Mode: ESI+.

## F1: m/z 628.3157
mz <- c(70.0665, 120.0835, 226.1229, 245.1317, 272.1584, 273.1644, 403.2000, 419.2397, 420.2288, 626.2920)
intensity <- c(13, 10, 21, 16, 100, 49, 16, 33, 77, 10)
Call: Formula: undetermined. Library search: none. Retention 832 s.

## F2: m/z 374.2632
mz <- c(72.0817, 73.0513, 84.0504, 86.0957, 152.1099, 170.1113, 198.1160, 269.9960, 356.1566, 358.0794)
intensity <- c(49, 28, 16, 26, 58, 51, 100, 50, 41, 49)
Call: By mass alone: 86.0957 C5H12N+, 72.0817 C4H10N+. Often a marker: 86.0957 (leucine or isoleucine immonium); isomers are possible. Formula: undetermined. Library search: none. Retention 841 s.

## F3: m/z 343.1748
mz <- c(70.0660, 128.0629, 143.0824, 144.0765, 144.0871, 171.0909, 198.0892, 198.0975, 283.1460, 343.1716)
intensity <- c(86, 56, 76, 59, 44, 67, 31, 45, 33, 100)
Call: By mass alone: 70.0660 C4H8N+. Often a marker: 70.0660 (proline immonium); isomers are possible. Formula: undetermined. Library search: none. Retention 844 s.

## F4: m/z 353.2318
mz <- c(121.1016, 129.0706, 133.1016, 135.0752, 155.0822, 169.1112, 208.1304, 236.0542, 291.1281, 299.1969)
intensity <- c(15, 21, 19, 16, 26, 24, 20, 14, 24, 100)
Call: By mass alone: 133.1016 C10H13+, 129.0706 C10H9+, 121.1016 C9H13+. Formula: undetermined. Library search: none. Retention 825 s.

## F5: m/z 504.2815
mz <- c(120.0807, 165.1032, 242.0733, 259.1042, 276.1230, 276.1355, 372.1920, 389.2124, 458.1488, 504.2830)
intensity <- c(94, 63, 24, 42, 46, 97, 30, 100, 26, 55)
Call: Best ion formula, uncertain: C25H38N5O6+. Confidence 0.69. Retention 807 s.
Peak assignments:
- 120.0807 C8H10N+
- 165.1032 C9H13N2O+
- 259.1042 C9H15N4O5+
- 276.1355 C14H18N3O3+
- 372.1920 C20H26N3O4+
- 389.2124 C24H27N3O2+•
- 504.2830 C25H38N5O6+ precursor
Ranked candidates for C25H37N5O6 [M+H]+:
- CCC(C)C(NC(=O)C(CCC(N)=O)NC(=O)C(N)Cc1ccccc1)C(=O)N1CCCC1C(=O)O (in silico): 0.08
- CC(C)CC(NC(=O)C(CCC(N)=O)NC(=O)C(N)Cc1ccccc1)C(=O)N1CCCC1C(=O)O (in silico): 0.04
- none of these: 0.88

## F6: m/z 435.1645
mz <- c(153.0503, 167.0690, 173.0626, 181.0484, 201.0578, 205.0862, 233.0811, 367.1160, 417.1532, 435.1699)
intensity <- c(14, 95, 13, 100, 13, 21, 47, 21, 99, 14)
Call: Losses from the precursor: H2O to 417.1532. Tentative formulas, best first: C21H22F3N4O3+ 0.15. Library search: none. Retention 835 s.

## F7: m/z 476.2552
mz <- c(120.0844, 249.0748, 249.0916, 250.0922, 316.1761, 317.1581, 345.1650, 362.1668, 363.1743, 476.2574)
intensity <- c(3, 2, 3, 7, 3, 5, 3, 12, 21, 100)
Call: C22H36N4NaO6+; most likely C22H36N4O6 as [M+Na]+. No structure assigned. What was isolated is the M+1 isotope of that ion. Confidence 0.87. Retention 831 s.

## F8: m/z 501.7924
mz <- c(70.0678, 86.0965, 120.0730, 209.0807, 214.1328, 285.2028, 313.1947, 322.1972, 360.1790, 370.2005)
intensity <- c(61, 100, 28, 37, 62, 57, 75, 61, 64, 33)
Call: By mass alone: 86.0965 C5H12N+. Often a marker: 86.0965 (leucine or isoleucine immonium); isomers are possible. Formula: undetermined. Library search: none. Retention 803 s.

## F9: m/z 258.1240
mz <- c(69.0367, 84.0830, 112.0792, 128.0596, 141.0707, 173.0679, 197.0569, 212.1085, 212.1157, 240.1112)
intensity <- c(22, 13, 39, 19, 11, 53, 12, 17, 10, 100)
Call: By mass alone: 141.0707 C11H9+. Formula: undetermined. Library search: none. Retention 838 s.

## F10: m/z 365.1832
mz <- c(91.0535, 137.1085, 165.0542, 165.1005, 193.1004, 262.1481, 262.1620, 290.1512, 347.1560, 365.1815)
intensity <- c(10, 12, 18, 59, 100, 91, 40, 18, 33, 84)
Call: Losses from the precursor: C2H5NO2 to 290.1512. By mass alone: 137.1085 C8H13N2+. Formula: undetermined. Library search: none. Retention 829 s.

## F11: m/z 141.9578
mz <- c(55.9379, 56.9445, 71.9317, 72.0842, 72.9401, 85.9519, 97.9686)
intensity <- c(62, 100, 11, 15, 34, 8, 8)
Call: Likely inorganic or metal-containing ion. Confidence 0.80. Retention 809 s.

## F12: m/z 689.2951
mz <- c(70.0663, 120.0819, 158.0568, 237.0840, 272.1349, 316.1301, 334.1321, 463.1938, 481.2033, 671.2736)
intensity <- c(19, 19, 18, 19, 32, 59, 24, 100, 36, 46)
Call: By mass alone: 120.0819 C8H10N+, 70.0663 C4H8N+. Often a marker: 120.0819 (phenylalanine immonium), 70.0663 (proline immonium); isomers are possible. Formula: undetermined. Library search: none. Retention 827 s.

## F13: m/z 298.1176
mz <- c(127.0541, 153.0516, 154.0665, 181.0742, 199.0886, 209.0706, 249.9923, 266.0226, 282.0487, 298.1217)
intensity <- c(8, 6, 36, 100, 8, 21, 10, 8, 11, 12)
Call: Tentatively Cc1nc(C(=O)NC(C)C(=O)O)cc2c1[nH]c1ccccc12 or a related isomer (C16H15N3O3, [M+H]+). Confidence 0.52. Retention 812 s.
Peak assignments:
- 127.0541 C10H7+
- 154.0665 C11H8N+
- 181.0742 C9H11NO3+•
- 209.0706 C13H9N2O+
- 298.1217 C16H16N3O3+ precursor
Ranked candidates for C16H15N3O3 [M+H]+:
- Cc1nc(C(=O)NC(C)C(=O)O)cc2c1[nH]c1ccccc12: 0.39
- none of these: 0.61

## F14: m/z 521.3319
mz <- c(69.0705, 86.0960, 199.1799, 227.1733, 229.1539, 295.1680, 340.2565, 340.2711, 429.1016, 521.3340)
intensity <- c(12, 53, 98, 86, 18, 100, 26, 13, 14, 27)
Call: C27H45N4O6+; most likely C27H44N4O6 as [M+H]+. No structure assigned. Retention 810 s.

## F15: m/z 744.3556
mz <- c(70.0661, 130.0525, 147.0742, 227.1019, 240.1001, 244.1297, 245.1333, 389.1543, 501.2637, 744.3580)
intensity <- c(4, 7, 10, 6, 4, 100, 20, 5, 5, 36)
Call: Formula: undetermined. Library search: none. Retention 801 s.

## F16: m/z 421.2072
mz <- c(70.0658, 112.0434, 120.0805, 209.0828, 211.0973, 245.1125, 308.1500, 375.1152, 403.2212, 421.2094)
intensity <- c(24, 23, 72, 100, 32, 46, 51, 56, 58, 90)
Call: By mass alone: 120.0805 C8H10N+, 70.0658 C4H8N+. Often a marker: 120.0805 (phenylalanine immonium), 70.0658 (proline immonium); isomers are possible. Formula: undetermined. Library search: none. Retention 834 s.

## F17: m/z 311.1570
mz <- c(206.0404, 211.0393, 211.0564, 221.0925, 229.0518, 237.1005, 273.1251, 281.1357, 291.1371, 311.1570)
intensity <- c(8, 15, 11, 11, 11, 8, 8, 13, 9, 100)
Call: Best ion formula, uncertain: C13H24N2NaO5+. Another ion of the same compound would help confirm this. Retention 816 s.

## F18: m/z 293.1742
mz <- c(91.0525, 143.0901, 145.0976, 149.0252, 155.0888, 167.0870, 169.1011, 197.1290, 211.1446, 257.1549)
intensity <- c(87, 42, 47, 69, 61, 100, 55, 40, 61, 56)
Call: Losses from the precursor: 2 H2O to 257.1549. Formula: undetermined. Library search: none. Retention 820 s.

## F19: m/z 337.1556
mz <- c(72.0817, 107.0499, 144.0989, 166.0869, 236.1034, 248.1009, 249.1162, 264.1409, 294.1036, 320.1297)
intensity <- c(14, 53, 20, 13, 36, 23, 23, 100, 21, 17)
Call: Losses from the precursor: NH3 to 320.1297. By mass alone: 107.0499 C7H7O+, 72.0817 C4H10N+. Formula: undetermined. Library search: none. Retention 820 s.

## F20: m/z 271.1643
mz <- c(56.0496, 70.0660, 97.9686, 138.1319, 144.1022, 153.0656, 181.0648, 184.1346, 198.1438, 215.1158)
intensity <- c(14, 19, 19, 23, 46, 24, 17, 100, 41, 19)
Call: By mass alone: 70.0660 C4H8N+, 56.0496 C3H6N+. Often a marker: 70.0660 (proline immonium); isomers are possible. Formula: undetermined. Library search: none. Retention 837 s.

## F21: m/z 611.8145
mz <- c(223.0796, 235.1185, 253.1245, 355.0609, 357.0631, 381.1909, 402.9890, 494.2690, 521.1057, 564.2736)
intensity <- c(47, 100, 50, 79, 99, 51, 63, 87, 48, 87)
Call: Formula: undetermined. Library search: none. Retention 843 s.

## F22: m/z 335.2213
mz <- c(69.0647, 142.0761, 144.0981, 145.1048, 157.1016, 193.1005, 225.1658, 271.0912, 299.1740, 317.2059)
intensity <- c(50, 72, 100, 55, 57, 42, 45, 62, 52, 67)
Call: The ion is C20H31O4+. Retention 834 s.

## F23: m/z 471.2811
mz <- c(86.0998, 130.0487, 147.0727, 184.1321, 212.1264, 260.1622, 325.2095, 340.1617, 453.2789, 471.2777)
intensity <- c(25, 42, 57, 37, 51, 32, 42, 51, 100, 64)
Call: Formula: undetermined. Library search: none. Retention 832 s.

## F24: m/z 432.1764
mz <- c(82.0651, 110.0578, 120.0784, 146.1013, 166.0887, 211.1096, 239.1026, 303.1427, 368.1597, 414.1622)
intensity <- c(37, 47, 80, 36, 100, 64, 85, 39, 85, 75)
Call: Losses from the precursor: CH2O2 + H2O to 368.1597. By mass alone: 82.0651 C5H8N+. Formula: undetermined. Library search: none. Retention 828 s.

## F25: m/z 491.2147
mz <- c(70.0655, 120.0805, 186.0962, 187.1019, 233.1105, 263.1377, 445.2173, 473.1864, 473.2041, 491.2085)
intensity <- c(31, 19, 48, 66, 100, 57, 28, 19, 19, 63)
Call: Losses from the precursor: H2O to 473.2041. By mass alone: 120.0805 C8H10N+, 70.0655 C4H8N+. Often a marker: 120.0805 (phenylalanine immonium), 70.0655 (proline immonium); isomers are possible. Formula: undetermined. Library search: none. Retention 822 s.

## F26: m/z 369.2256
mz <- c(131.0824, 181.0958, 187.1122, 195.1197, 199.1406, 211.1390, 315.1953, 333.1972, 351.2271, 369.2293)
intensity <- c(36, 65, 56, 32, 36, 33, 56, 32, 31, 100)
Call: Losses from the precursor: 3 H2O to 315.1953. Formula: undetermined. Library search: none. Retention 801 s.

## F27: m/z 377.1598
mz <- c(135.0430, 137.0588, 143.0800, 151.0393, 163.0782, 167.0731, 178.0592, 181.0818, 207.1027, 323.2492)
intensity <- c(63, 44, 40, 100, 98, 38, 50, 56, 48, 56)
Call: C20H25O7+; most likely C20H24O7 as [M+H]+. No structure assigned. Some main peaks are unassigned, so the spectrum may be mixed. Retention 842 s.

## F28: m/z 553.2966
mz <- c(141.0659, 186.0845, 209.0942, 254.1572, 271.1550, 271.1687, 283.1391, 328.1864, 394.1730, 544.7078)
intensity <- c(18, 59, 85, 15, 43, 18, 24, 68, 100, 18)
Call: Formula: undetermined. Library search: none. Retention 821 s.

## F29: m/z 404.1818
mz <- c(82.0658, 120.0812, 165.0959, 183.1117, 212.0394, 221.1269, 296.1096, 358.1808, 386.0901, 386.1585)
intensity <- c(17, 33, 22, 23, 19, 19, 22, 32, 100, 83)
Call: By mass alone: 120.0812 C8H10N+, 82.0658 C5H8N+. Often a marker: 120.0812 (phenylalanine immonium); isomers are possible. Formula: undetermined. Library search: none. Retention 814 s.

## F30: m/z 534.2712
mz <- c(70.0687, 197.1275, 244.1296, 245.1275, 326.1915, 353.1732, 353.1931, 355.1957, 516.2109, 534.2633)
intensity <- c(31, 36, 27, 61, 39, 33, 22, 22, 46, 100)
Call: Formula: undetermined. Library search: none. Retention 820 s.

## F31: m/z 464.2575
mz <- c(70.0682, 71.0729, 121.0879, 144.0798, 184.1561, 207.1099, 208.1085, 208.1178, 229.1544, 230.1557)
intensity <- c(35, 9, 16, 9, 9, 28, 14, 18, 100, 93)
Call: C23H35N4O6+; most likely C23H34N4O6 as [M+H]+. No structure assigned. What was isolated is the M+1 isotope of that ion. Confidence 0.87. Retention 813 s.

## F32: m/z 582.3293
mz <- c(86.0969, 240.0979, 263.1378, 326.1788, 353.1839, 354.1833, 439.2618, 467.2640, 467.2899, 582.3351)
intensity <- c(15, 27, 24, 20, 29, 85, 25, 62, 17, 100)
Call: Best ion formula, uncertain: C27H45N6O8+. What was isolated is the M+1 isotope of that ion. Confidence 0.71. Retention 831 s.

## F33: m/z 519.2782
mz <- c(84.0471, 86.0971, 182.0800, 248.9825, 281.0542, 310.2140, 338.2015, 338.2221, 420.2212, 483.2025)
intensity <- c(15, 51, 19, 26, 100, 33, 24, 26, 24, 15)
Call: By mass alone: 86.0971 C5H12N+. Often a marker: 86.0971 (leucine or isoleucine immonium); isomers are possible. Formula: undetermined. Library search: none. Retention 821 s.

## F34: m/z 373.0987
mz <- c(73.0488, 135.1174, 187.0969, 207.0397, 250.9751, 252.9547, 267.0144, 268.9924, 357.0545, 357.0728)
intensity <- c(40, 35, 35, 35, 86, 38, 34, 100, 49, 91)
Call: By mass alone: 135.1174 C10H15+. Formula: undetermined. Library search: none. Retention 810 s.

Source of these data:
Source given for the study: vinegar
MS platform: Agilent 5977B,  TripleTOF5600
This injection: material: commercial vinegar
Dataset: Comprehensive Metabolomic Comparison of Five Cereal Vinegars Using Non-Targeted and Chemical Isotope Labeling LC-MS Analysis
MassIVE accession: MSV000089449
